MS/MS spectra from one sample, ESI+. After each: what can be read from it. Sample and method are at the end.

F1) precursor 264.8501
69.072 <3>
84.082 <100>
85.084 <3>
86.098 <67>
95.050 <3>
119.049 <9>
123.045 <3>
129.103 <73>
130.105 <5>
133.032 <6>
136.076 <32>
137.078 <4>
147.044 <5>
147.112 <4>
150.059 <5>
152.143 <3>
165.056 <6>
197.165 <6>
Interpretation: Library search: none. No formula scored well. Observed at 64 s.

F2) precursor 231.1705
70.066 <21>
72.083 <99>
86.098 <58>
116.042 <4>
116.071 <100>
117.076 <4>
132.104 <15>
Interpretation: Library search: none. No formula scored well. Low-mass fragments fit 116.071 C5H10NO2+, 86.098 C5H12N+, 70.066 C4H8N+. Observed at 64 s.

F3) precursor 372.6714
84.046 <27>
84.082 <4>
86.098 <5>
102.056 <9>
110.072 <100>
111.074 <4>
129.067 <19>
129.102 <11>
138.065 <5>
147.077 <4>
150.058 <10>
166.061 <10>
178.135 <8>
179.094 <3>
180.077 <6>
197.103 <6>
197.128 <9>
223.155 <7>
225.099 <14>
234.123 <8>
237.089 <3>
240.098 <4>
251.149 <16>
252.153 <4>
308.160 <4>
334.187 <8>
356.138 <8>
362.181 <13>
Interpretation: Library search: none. No formula scored well. Low-mass fragments fit 102.056 C4H8NO2+, 86.098 C5H12N+. Observed at 65 s.

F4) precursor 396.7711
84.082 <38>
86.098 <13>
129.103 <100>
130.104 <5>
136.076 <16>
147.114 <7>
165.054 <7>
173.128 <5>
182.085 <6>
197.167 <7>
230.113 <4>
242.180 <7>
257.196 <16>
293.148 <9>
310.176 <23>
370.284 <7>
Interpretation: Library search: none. No formula scored well. Low-mass fragments fit 86.098 C5H12N+, 84.082 C5H10N+. Observed at 65 s.

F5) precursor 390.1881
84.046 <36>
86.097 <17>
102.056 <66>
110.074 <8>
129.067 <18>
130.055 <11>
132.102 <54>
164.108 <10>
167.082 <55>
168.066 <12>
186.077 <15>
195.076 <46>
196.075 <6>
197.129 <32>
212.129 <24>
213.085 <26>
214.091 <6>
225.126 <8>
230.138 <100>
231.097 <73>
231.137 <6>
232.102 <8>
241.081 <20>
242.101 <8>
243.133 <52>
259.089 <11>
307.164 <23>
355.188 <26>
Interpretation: [M+H]+ of C16H27N3O8; a weak lead is Glu-Glu-Ile, CCC(C)C(NC(=O)C(CCC(=O)O)NC(=O)C(N)CCC(=O)O)C(=O)O or something close to it. Confidence 0.51. Observed at 65 s.
Structure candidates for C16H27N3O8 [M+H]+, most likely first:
Glu-Glu-Leu, CC(C)CC(NC(=O)C(CCC(=O)O)NC(=O)C(N)CCC(=O)O)C(=O)O 0.30
Glu-Glu-Ile, CCC(C)C(NC(=O)C(CCC(=O)O)NC(=O)C(N)CCC(=O)O)C(=O)O 0.08
not listed 0.62
Fragment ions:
84.046: C4H6NO+
86.097: C5H12N+
102.056: C4H8NO2+
129.067: C5H9N2O2+
132.102: C6H14NO2+
164.108: C10H14NO+
167.082: C8H11N2O2+
168.066: C8H10NO3+
186.077: C8H12NO4+
195.076: C9H11N2O3+ (loss of C7H17NO5)
196.075: C13H10NO+ (loss of C3H18N2O7)
197.129: C10H17N2O2+ (loss of C6H11NO6)
212.129: C11H18NO3+ (loss of C5H10N2O5)
230.138: C11H20NO4+ (loss of C5H8N2O4)
231.097: C9H15N2O5+ (loss of C7H13NO3)
231.137: C15H19O2+ (loss of CH9N3O6)
241.081: C10H13N2O5+ (loss of C6H15NO3)
242.101: C11H16NO5+ (loss of C5H12N2O3)
243.133: C11H19N2O4+ (loss of C5H9NO4)
259.089: C10H15N2O6+ (loss of C6H13NO2)

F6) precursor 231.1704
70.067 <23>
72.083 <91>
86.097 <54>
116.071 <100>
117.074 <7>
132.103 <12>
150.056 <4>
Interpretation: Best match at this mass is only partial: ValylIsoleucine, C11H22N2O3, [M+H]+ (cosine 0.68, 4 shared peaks). Tentative formulas, best first: C11H23N2O3+ (76% of fragment height). Low-mass fragments fit 116.071 C5H10NO2+, 86.097 C5H12N+, 72.083 C4H10N+. Observed at 66 s.

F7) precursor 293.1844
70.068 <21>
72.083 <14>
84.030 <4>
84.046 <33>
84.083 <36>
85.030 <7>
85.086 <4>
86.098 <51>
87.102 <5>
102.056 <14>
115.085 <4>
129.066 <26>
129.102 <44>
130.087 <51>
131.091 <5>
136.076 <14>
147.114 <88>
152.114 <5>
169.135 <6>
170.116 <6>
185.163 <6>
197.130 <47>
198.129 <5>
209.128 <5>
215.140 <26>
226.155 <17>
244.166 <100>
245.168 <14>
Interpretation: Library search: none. No formula scored well. Mass differences fit C6H6 to 215.140. Low-mass fragments fit 102.056 C4H8NO2+, 86.098 C5H12N+, 85.030 C4H5O2+, 84.083 C5H10N+, 84.046 C4H6NO+, 72.083 C4H10N+. Observed at 66 s.

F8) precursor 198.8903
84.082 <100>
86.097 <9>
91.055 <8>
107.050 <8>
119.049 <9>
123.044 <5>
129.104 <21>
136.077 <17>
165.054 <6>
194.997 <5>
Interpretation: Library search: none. No formula scored well. Observed at 67 s.

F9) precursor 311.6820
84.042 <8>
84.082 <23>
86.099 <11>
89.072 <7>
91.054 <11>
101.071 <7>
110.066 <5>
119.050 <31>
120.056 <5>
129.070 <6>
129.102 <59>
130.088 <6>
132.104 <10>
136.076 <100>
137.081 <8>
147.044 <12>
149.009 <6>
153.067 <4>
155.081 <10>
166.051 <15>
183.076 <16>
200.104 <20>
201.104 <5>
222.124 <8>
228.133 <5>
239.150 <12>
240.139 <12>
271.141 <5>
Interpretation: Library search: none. No formula scored well. Low-mass fragments fit 101.071 C4H9N2O+, 89.072 C3H9N2O+, 84.082 C5H10N+. Observed at 67 s.

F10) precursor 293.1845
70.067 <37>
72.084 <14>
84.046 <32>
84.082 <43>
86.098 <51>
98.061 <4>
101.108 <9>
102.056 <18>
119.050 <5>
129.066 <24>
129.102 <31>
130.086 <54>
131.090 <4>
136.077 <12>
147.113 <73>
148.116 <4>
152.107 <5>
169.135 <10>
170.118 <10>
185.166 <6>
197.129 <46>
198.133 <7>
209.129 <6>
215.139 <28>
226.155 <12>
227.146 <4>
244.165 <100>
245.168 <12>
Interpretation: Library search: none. No formula scored well. Mass differences fit C6H6 to 215.139. Low-mass fragments fit 169.135 C9H17N2O+, 102.056 C4H8NO2+, 101.108 C5H13N2+, 86.098 C5H12N+, 84.082 C5H10N+, 84.046 C4H6NO+. Observed at 67 s.

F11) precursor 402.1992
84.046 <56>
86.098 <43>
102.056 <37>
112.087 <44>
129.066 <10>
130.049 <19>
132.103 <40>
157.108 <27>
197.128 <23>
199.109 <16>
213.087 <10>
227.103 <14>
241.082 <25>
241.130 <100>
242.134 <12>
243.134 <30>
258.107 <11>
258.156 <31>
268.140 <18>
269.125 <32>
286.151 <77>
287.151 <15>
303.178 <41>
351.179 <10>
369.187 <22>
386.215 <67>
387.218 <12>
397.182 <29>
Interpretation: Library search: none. No formula scored well. Low-mass fragments fit 102.056 C4H8NO2+, 86.098 C5H12N+, 84.046 C4H6NO+. Observed at 71 s.

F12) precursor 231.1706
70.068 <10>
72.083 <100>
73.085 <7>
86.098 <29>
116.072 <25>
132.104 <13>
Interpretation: Best ion formula, uncertain: C11H23N2O3+. A better scan would help confirm this. Confidence 0.55. Observed at 72 s.
Fragment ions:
72.083: C4H10N+ (loss of C7H13NO3)
86.098: C5H12N+ (loss of C6H11NO3)
116.072: C5H10NO2+ (loss of C6H13NO)

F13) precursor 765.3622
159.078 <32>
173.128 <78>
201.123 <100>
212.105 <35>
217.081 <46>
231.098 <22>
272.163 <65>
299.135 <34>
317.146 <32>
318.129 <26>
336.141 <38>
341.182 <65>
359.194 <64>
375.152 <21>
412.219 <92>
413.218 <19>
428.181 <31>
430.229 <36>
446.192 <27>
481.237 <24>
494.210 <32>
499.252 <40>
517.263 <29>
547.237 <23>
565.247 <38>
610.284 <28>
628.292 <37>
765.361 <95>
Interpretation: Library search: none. No formula scored well. Observed at 73 s.

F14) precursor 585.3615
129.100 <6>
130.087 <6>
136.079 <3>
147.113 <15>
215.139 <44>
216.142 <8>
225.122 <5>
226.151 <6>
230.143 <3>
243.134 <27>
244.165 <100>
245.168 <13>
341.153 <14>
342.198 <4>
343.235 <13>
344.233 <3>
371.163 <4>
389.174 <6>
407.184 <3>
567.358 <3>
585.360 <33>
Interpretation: [M+H]+ of C27H48N6O8; a weak lead is CCC(C)C(NC(=O)C(N)CCC(=O)O)C(=O)NC(C(=O)N1CCCC1C(=O)NC(CCCCN)C(=O)O)C(C)C or something close to it. Confidence 0.52. Observed at 73 s.
Structure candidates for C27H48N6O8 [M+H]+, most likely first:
CCC(C)C(NC(=O)C(N)CCC(=O)O)C(=O)NC(C(=O)N1CCCC1C(=O)NC(CCCCN)C(=O)O)C(C)C 0.21
not listed 0.79
Fragment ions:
130.087: C6H12NO2+
147.113: C6H15N2O2+
215.139: C10H19N2O3+
225.122: C11H17N2O3+
226.151: C6H20N5O4+
244.165: C11H22N3O3+
371.163: C14H23N6O6+
389.174: C14H25N6O7+ (loss of C13H24O)
585.360: C27H49N6O8+ precursor

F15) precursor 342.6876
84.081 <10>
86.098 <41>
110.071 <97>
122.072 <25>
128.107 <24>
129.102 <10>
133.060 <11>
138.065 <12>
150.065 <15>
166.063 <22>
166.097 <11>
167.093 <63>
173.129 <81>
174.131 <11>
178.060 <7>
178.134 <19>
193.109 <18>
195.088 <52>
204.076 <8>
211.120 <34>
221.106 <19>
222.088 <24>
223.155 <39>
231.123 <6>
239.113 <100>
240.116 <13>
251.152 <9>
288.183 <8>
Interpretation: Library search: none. No formula scored well. Low-mass fragments fit 86.098 C5H12N+, 84.081 C5H10N+. Observed at 74 s.

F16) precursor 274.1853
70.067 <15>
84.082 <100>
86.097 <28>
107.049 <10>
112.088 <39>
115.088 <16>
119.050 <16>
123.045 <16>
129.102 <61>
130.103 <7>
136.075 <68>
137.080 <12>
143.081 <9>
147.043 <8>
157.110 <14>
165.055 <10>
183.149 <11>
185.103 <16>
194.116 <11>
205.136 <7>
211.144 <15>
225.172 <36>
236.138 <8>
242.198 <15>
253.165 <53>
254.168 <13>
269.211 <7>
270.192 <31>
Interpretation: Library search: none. No formula scored well. Low-mass fragments fit 86.097 C5H12N+, 84.082 C5H10N+. Observed at 78 s.

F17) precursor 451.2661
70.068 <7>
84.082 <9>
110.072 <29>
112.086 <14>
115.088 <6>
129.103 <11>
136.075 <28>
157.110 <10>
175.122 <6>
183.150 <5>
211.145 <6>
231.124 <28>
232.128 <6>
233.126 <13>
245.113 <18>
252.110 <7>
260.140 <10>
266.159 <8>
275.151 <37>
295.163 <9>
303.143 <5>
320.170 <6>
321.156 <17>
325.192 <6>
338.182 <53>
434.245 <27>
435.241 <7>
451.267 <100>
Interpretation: [M+H]+ of C21H34N6O5; a weak lead is Arg-Tyr-Ile, CCC(C)C(NC(=O)C(Cc1ccc(O)cc1)NC(=O)C(N)CCCN=C(N)N)C(=O)O or something close to it. Confidence 0.51. Observed at 80 s.
Structure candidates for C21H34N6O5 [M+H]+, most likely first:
Arg-Tyr-Ile, CCC(C)C(NC(=O)C(Cc1ccc(O)cc1)NC(=O)C(N)CCCN=C(N)N)C(=O)O 0.05
Arg-Tyr-Leu, CC(C)CC(NC(=O)C(Cc1ccc(O)cc1)NC(=O)C(N)CCCN=C(N)N)C(=O)O 0.05
not listed 0.90
Fragment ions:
84.082: C5H10N+
110.072: C5H8N3+
112.086: C5H10N3+
115.088: C5H11N2O+
129.103: C6H13N2O+
136.075: C8H10NO+
175.122: C11H15N2+
183.150: C10H19N2O+
211.145: C11H19N2O2+
252.110: C10H14N5O3+ (loss of C11H21NO2)
260.140: C14H18N3O2+ (loss of C7H17N3O3)
266.159: C12H20N5O2+ (loss of C9H15NO3)
295.163: C15H23N2O4+ (loss of C6H12N4O)
320.170: C15H22N5O3+ (loss of C6H13NO2)
338.182: C15H24N5O4+ (loss of C6H11NO)
451.267: C21H35N6O5+ precursor

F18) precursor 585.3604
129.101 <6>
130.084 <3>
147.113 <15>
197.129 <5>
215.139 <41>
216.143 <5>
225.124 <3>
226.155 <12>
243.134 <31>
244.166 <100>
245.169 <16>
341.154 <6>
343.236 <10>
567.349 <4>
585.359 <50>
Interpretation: [M+H]+ of C27H48N6O8; a weak lead is CCC(C)C(NC(=O)C(N)CCC(=O)O)C(=O)NC(C(=O)N1CCCC1C(=O)NC(CCCCN)C(=O)O)C(C)C or something close to it. Confidence 0.52. Observed at 80 s.
Structure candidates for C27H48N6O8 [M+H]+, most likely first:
CCC(C)C(NC(=O)C(N)CCC(=O)O)C(=O)NC(C(=O)N1CCCC1C(=O)NC(CCCCN)C(=O)O)C(C)C 0.21
not listed 0.79
Fragment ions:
147.113: C6H15N2O2+
197.129: C10H17N2O2+
215.139: C10H19N2O3+
226.155: C11H20N3O2+
244.166: C11H22N3O3+
585.359: C27H49N6O8+ precursor

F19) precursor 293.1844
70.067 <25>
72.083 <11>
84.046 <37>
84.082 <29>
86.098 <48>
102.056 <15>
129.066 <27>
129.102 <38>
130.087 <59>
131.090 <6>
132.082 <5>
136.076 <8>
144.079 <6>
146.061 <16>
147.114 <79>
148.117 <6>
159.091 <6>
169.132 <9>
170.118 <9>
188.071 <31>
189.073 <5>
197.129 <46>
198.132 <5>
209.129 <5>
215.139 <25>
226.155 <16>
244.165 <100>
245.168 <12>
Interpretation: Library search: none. No formula scored well. Mass differences fit C6H6 to 215.139. Low-mass fragments fit 102.056 C4H8NO2+, 86.098 C5H12N+, 84.082 C5H10N+, 84.046 C4H6NO+. Observed at 81 s.

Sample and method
Source given for the study: food metagenome
Acquired on: maXis
Preparation in this study: Ethanol extraction of food samples; C18 reversed-phase UHPLC, Bruker maXis Impact QTOF, positive-mode data-dependent LC-MS/MS.
Extract: ethanol
Food description: herbed goat cheese
Method: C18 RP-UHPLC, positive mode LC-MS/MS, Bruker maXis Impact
Material: Cheese_goat_soft_not_bloomy
Data set: GFOP - Food - Plate22 grain complex
MassIVE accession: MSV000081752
